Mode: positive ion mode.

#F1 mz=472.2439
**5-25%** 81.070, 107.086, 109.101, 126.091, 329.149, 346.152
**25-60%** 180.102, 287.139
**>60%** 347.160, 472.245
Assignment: Best ion formula, uncertain: C25H34N3O6+. It comes off at 3.5 min.
Peak formulas, by exact mass: m/z 472.245 C25H34N3O6+ precursor | m/z 347.160 C18H23N2O5+ | m/z 346.152 C18H22N2O5+• | m/z 329.149 C18H21N2O4+ | m/z 287.139 C16H19N2O3+ | m/z 180.102 C10H14NO2+ | m/z 126.091 C7H12NO+ | m/z 109.101 C8H13+ | m/z 107.086 C8H11+ | m/z 81.070 C6H9+

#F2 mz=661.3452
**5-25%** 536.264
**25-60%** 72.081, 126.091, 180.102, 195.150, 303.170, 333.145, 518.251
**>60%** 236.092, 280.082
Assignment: Best ion formula, uncertain: C33H49N4O10+. A better scan would help confirm this. It comes off at 3.5 min.
Peak formulas, by exact mass: m/z 518.251 C26H36N3O8+ | m/z 333.145 C17H21N2O5+ | m/z 303.170 C17H23N2O3+ | m/z 280.082 C13H14NO6+ | m/z 236.092 C12H14NO4+ | m/z 195.150 C11H19N2O+ | m/z 180.102 C10H14NO2+ | m/z 126.091 C7H12NO+ | m/z 72.081 C4H10N+

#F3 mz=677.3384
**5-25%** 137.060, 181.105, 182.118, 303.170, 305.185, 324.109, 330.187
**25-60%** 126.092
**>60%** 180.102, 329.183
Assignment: Unassigned. It comes off at 3.5 min.

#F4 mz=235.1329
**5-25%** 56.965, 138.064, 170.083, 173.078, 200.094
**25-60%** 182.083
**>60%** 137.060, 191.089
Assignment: Ion C14H19O3+, likely [M+H]+ of C14H18O3; structure open. Some main peaks are unassigned, so the spectrum may be mixed. It comes off at 3.5 min.

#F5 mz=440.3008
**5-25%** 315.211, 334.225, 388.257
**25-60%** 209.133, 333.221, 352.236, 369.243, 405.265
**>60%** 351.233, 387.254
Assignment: Ion C24H42NO6+, likely [M+NH4]+ of C24H38O6; structure open. It comes off at 3.5 min.
Ranked candidates for C24H38O6 [M+NH4]+: CC(CCC(=O)O)C1CCC2C3C(=O)C(O)C4CC(O)CCC4(C)C3CC(O)C12C 15% | CC(CCC(=O)O)C1CCC2C3C(O)CC4CC(O)CCC4(C)C3C(=O)C(O)C12C 11% | CC(CCC(=O)O)C1CCC2C3C(O)CC4CC(=O)C(O)CC4(C)C3CC(O)C12C 5% | other 69%
Peak formulas, by exact mass: m/z 405.265 C24H37O5+ (loss of H2O + NH3) | m/z 387.254 C24H35O4+ (loss of 2 H2O + NH3) | m/z 369.243 C24H33O3+ (loss of H9NO3) | m/z 351.233 C24H31O2+ (loss of H11NO4) | m/z 209.133 C16H17+

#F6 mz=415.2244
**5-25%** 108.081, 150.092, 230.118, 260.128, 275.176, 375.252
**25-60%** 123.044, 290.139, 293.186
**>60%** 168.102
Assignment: Best ion formula, uncertain: C23H31N2O5+. It comes off at 3.5 min.
Peak formulas, by exact mass: m/z 293.186 C16H25N2O3+ | m/z 290.139 C16H20NO4+ | m/z 275.176 C16H23N2O2+ | m/z 260.128 C15H18NO3+ | m/z 230.118 C14H16NO2+ | m/z 168.102 C9H14NO2+ | m/z 150.092 C9H12NO+ | m/z 123.044 C7H7O2+ | m/z 108.081 C7H10N+

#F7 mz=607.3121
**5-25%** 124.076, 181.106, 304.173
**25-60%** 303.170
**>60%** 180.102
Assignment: Best ion formula, uncertain: C33H43N4O7+. Class: Tetrapyrroles and derivatives. It comes off at 3.5 min.
Peak formulas, by exact mass: m/z 303.170 C17H23N2O3+ | m/z 180.102 C10H14NO2+ | m/z 124.076 C7H10NO+

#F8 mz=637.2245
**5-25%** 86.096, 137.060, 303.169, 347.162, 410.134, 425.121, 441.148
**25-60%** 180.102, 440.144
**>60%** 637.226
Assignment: Low-mass fragments fit 86.096 C5H12N+. Possible markers: 86.096 (leucine or isoleucine immonium). Tentative formulas, best first: C29H37N2O14+, score 0.16. It comes off at 3.5 min.

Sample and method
Species: Rattus norvegicus
Instrument: Q Exactive
Preparation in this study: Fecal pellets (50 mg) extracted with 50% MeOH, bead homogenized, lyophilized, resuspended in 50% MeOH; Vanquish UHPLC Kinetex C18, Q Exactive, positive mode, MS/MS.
Sample: material: feces
Study: ONR RatStudy
Keywords: Sleep Deprivation
Repository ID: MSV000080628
